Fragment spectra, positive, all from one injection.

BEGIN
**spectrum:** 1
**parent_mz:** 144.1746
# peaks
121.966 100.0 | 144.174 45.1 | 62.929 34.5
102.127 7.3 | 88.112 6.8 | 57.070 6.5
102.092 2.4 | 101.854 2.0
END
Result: Ion formula probably C9H22N+. Much of the strong signal is not assigned to this ion. tR 9.5 min.

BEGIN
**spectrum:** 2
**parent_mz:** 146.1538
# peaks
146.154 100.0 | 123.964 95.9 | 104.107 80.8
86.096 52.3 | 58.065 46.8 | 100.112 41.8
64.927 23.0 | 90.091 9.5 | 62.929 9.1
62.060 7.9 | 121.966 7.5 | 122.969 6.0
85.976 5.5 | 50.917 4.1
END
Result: C8H20NO+; most likely C8H19NO as [M+H]+. No structure assigned. Class: Organonitrogen compounds. tR 9.7 min.
Ranked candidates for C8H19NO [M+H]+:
  CCCC[N+](C)([O-])CCC (in silico): 16%
  N-ethyl-N-propylpropan-1-amine oxide, CCC[N+]([O-])(CC)CCC: 7%
  none of these: 77%
Peak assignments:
  m/z 58.065 C3H8N+
  m/z 62.060 C2H8NO+
  m/z 86.096 C5H12N+
  m/z 90.091 C4H12NO+
  m/z 100.112 C6H14N+
  m/z 104.107 C5H14NO+
  m/z 146.154 C8H20NO+ (precursor)

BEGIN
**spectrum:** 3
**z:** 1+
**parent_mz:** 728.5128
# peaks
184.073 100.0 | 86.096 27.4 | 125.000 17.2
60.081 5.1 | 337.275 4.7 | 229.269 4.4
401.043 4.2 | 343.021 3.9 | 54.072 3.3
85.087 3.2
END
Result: By mass alone: 86.096 C5H12N+, 60.081 C3H10N+. tR 9.9 min.

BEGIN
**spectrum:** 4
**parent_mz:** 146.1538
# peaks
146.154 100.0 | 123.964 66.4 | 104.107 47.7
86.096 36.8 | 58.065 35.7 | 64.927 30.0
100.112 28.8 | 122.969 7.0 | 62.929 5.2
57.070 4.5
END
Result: C8H20NO+; most likely C8H19NO as [M+H]+. No structure assigned. Class: Organonitrogen compounds. tR 10.0 min.
Ranked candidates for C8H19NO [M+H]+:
  CCCC[N+](C)([O-])CCC (in silico): 16%
  N-ethyl-N-propylpropan-1-amine oxide, CCC[N+]([O-])(CC)CCC: 7%
  none of these: 77%
Peak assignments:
  m/z 57.070 C4H9+
  m/z 58.065 C3H8N+
  m/z 86.096 C5H12N+
  m/z 100.112 C6H14N+
  m/z 104.107 C5H14NO+
  m/z 146.154 C8H20NO+ (precursor)

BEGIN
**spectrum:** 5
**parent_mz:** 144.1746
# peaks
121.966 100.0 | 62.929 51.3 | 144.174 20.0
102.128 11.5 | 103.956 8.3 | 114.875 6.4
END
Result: Ion formula probably C9H22N+. Much of the strong signal is not assigned to this ion. tR 10.0 min.

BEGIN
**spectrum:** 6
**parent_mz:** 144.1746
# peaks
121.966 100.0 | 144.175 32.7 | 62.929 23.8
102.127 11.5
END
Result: Ion formula probably C9H22N+. Much of the strong signal is not assigned to this ion. tR 9.7 min.

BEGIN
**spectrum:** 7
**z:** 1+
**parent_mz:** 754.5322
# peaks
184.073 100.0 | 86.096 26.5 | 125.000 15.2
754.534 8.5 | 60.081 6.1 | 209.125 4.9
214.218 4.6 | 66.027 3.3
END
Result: By mass alone: 86.096 C5H12N+, 60.081 C3H10N+. tR 9.9 min.

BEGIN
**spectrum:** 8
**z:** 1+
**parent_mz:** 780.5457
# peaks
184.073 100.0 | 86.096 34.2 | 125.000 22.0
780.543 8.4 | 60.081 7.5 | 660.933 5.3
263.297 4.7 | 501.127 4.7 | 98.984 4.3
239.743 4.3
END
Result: By mass alone: 86.096 C5H12N+, 60.081 C3H10N+. tR 9.9 min.

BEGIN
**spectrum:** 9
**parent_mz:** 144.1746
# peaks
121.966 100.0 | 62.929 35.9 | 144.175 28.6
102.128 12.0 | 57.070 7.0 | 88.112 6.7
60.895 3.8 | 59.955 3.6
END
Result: Ion formula probably C9H22N+. Much of the strong signal is not assigned to this ion. tR 9.7 min.

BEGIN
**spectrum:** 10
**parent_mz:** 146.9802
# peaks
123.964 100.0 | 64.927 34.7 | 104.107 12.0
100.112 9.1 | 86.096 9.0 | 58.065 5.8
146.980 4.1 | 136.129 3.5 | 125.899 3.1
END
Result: No annotation. tR 10.0 min.

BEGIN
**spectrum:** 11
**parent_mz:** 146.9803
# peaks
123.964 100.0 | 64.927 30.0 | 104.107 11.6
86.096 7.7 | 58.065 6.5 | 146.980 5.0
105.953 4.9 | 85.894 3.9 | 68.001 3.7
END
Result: No annotation. tR 9.9 min.

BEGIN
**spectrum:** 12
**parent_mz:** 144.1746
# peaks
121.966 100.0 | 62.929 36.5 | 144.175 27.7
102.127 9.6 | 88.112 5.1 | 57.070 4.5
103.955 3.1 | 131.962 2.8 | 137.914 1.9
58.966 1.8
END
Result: Ion formula probably C9H22N+. Much of the strong signal is not assigned to this ion. tR 9.8 min.

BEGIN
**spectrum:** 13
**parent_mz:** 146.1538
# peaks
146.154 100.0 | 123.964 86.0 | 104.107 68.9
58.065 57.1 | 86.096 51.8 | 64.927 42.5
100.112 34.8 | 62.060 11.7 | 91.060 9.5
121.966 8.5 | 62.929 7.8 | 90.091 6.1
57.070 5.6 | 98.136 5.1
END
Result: C8H20NO+; most likely C8H19NO as [M+H]+. No structure assigned. Class: Organonitrogen compounds. tR 9.9 min.
Ranked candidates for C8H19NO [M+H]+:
  CCCC[N+](C)([O-])CCC (in silico): 16%
  N-ethyl-N-propylpropan-1-amine oxide, CCC[N+]([O-])(CC)CCC: 7%
  none of these: 77%
Peak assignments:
  m/z 57.070 C4H9+
  m/z 58.065 C3H8N+
  m/z 62.060 C2H8NO+
  m/z 86.096 C5H12N+
  m/z 90.091 C4H12NO+
  m/z 100.112 C6H14N+
  m/z 104.107 C5H14NO+
  m/z 146.154 C8H20NO+ (precursor)

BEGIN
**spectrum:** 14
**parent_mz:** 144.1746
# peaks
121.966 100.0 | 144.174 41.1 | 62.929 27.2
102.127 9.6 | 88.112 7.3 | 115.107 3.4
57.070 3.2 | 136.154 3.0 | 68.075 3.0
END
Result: Ion formula probably C9H22N+. Much of the strong signal is not assigned to this ion. tR 9.6 min.

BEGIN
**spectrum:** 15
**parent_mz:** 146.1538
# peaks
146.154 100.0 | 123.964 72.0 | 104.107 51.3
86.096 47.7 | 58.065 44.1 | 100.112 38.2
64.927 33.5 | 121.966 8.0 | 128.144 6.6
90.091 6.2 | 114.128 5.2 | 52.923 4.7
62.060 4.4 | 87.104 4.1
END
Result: C8H20NO+; most likely C8H19NO as [M+H]+. No structure assigned. Class: Organonitrogen compounds. tR 9.6 min.
Ranked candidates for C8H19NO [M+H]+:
  CCCC[N+](C)([O-])CCC (in silico): 16%
  N-ethyl-N-propylpropan-1-amine oxide, CCC[N+]([O-])(CC)CCC: 7%
  none of these: 77%
Peak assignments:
  m/z 58.065 C3H8N+
  m/z 62.060 C2H8NO+
  m/z 86.096 C5H12N+
  m/z 90.091 C4H12NO+
  m/z 100.112 C6H14N+
  m/z 104.107 C5H14NO+
  m/z 114.128 C7H16N+
  m/z 128.144 C8H18N+
  m/z 146.154 C8H20NO+ (precursor)

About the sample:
Source: Homo sapiens
Instrument: Q Exactive
Clinical group: cystic fibrosis
Treatment: before Trikafta
Study: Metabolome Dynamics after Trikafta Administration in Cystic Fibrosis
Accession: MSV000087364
